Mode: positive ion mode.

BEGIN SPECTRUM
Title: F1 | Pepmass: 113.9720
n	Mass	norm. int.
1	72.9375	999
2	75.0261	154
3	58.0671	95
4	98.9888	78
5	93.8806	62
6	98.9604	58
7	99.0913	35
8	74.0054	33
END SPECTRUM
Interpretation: Reads as inorganic or metal-containing ion. RT = 1.4 min

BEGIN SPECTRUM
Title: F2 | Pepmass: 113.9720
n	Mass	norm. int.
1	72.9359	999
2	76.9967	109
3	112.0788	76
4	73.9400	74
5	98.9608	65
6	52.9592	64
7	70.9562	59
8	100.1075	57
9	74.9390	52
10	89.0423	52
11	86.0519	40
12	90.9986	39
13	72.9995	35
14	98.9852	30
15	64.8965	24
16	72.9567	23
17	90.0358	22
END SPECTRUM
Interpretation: Reads as inorganic or metal-containing ion. This scan alone may not settle the call. RT = 1.4 min

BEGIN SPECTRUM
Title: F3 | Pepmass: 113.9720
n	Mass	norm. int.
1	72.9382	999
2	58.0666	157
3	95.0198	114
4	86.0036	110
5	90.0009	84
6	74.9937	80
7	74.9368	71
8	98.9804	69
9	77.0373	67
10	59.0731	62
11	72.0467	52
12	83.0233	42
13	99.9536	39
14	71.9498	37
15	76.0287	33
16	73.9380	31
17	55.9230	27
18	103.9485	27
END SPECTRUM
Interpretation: Reads as inorganic or metal-containing ion. This scan alone may not settle the call. RT = 1.4 min

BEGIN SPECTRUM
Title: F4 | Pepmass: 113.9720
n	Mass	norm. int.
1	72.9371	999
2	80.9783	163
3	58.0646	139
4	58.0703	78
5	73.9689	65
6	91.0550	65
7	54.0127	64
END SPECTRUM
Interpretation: Reads as inorganic or metal-containing ion. This scan alone may not settle the call. RT = 1.5 min

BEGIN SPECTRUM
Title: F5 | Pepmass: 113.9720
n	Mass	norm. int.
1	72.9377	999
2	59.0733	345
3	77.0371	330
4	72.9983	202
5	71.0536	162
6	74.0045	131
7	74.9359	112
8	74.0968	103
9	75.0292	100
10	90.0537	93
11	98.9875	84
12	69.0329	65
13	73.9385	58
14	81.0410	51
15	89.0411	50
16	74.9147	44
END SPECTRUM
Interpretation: Reads as inorganic or metal-containing ion. This scan alone may not settle the call. RT = 1.7 min

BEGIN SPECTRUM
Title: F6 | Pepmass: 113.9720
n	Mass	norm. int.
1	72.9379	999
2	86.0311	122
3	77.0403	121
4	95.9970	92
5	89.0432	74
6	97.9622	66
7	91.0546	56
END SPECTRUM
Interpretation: Reads as inorganic or metal-containing ion. This scan alone may not settle the call. RT = 1.7 min

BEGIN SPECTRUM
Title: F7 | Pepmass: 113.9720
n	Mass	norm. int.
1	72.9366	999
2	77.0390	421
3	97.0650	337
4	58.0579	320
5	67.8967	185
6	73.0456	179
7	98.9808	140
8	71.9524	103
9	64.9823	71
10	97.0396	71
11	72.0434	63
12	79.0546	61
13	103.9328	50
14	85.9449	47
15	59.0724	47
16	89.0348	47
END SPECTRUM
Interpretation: Reads as inorganic or metal-containing ion. This scan alone may not settle the call. RT = 1.7 min

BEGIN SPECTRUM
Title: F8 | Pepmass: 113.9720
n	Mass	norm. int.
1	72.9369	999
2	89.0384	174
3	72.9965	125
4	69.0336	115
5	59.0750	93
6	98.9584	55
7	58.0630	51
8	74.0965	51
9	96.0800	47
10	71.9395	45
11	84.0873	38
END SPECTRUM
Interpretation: Reads as inorganic or metal-containing ion. This scan alone may not settle the call. RT = 1.7 min

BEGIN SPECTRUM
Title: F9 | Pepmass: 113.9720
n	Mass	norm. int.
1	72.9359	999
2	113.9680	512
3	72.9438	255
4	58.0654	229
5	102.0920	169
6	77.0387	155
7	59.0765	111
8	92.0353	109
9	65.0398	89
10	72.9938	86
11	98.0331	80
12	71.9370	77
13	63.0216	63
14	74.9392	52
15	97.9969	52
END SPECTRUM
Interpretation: Reads as inorganic or metal-containing ion. This scan alone may not settle the call. RT = 1.8 min

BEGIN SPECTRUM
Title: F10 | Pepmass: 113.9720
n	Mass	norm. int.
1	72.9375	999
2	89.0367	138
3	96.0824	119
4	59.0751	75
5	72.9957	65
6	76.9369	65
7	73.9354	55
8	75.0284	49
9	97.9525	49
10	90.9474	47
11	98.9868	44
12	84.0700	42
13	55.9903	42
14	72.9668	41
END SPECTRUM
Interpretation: Reads as inorganic or metal-containing ion. This scan alone may not settle the call. RT = 1.8 min

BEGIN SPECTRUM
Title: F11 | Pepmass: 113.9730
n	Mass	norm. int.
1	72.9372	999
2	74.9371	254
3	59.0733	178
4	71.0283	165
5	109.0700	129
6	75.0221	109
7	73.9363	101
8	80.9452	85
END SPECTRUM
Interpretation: Reads as inorganic or metal-containing ion. RT = 1.8 min

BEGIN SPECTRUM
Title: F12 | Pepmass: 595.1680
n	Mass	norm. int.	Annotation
1	289.0714	999	C15H13O6+
2	127.0395	935	C6H7O3+
3	247.0603	858	C13H11O5+
4	139.0393	784	C7H7O3+
5	275.0555	570	C14H11O6+
6	409.0895	559
7	307.0792	550	C15H15O7+
8	301.0698	513	C16H13O6+
9	427.1022	504	C22H19O9+
10	287.0550	487	C15H11O6+
11	425.0840	392
12	271.0596	344	C15H11O5+
13	443.0979	304	C22H19O10+
14	163.0393	301	C9H7O3+
15	291.0846	168	C15H15O6+
16	410.0948	159
17	290.0728	157
18	151.0412	146
19	259.0611	135	C14H11O5+
20	248.0616	117
21	302.0727	113
22	428.1039	112
23	299.0583	112	C9H15O11+
24	283.0605	100	C16H11O5+
25	123.0459	99
26	288.0583	98
27	179.0336	95	C9H7O4+
28	426.0927	92
END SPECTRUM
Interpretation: Tentative composition C27H31O15+. This scan alone may not settle the call. RT = 1.9 min

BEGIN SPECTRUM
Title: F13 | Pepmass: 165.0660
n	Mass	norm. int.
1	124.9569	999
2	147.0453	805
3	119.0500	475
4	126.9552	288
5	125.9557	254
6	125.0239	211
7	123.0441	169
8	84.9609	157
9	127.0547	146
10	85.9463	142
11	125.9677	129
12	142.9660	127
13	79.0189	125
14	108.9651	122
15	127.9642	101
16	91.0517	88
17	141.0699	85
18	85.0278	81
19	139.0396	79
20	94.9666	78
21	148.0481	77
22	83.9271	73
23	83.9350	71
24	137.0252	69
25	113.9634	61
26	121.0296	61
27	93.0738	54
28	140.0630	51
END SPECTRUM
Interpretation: Reads as inorganic or metal-containing ion. This scan alone may not settle the call. RT = 2.9 min

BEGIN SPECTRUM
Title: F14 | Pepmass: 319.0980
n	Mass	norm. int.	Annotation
1	167.0349	999	C8H7O4+
2	165.0556	263	C9H9O3+
3	147.0443	253	C9H7O2+
4	123.0426	145	C7H7O2+
5	250.0720	88
6	139.0376	85	C7H7O3+
7	301.0787	71
8	179.0353	67	C9H7O4+
9	156.8903	63
10	273.0407	63
11	208.9715	61
12	148.0459	53
13	140.0458	52
14	168.0446	51
15	259.0726	47
16	168.0312	47
17	189.0565	46	C11H9O3+
18	214.0980	45
19	237.0375	43
20	290.1048	43
21	151.0424	42
22	197.0498	40
23	281.0407	40
24	165.0199	40
25	237.0495	38
26	152.8126	34
27	149.0579	32
28	288.0306	32
END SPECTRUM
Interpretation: Tentative composition C20H15O4+. This scan alone may not settle the call. RT = 3.6 min

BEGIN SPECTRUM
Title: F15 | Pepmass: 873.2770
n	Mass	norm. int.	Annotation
1	309.0975	999	C15H17O7+
2	147.0451	775	C9H7O2+
3	287.0556	640	C15H11O6+
4	310.1016	193
5	291.0865	126	C15H15O6+
6	288.0594	118
7	279.0881	110	C14H15O6+
8	441.1399	97	C20H25O11+
9	129.0554	95	C6H9O3+
10	148.0482	86
11	85.0289	61	C4H5O2+
12	165.0554	60	C9H9O3+
13	455.1530	45
14	293.1031	41	C15H17O6+
15	261.0761	40
16	311.1035	28
17	147.0684	27
18	442.1454	25
19	115.0391	23
20	225.0766	22
21	71.0488	21
22	243.0859	20
23	587.1988	20
END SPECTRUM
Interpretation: Tentative composition C42H49O20+. Another ion of the same compound would help confirm this. RT = 3.8 min

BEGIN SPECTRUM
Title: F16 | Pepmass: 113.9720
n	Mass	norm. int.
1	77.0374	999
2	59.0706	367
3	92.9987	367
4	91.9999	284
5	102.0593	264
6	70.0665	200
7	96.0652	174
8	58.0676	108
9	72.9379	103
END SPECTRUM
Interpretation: Reads as inorganic or metal-containing ion. This scan alone may not settle the call. RT = 4.2 min

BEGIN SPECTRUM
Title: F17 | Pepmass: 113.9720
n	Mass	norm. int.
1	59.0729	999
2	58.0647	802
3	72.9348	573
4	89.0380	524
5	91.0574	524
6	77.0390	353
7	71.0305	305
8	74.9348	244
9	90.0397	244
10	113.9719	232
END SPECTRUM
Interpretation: Reads as inorganic or metal-containing ion. This scan alone may not settle the call. RT = 4.2 min

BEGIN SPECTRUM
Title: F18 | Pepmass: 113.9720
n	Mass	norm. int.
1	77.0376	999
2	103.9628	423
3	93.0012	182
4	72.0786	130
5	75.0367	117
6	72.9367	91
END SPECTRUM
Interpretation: Reads as inorganic or metal-containing ion. This scan alone may not settle the call. RT = 4.2 min

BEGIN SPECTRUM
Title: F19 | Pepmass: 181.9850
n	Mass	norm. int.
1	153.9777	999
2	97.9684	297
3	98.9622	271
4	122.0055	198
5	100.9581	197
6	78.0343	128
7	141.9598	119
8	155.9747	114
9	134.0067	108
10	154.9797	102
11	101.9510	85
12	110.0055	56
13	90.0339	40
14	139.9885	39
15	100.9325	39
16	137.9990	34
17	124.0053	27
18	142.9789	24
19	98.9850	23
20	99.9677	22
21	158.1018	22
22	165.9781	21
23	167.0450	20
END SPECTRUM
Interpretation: Reads as inorganic or metal-containing ion. RT = 5.0 min

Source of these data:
Source: Camellia sinensis
Material: green tea
Project: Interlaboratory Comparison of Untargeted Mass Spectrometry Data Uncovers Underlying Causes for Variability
Keywords: natural products, green tea, comparison
